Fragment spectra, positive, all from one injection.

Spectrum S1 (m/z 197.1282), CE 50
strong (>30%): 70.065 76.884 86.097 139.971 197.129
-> Fragments: 86.097 C5H12N+, 70.065 C4H8N+. C10H17N2O2+; most likely C10H16N2O2 as [M+H]+. No structure assigned. Estimated probability 0.75. It comes off at 17.7 min.

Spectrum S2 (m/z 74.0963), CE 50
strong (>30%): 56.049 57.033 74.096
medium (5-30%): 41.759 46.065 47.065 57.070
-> C4H12N+; most likely C4H11N as [M+H]+. No structure assigned. The spectrum may be mixed. It comes off at 17.7 min.

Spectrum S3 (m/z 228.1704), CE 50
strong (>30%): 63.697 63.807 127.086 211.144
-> Composition C11H22N3O2+; not identified further. Estimated probability 0.99. It comes off at 17.7 min.

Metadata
Acquired on: Thermo Orbitrap Exploris 240
Run type: pooled QC
Sample metadata: material: Bacterial cells
Study: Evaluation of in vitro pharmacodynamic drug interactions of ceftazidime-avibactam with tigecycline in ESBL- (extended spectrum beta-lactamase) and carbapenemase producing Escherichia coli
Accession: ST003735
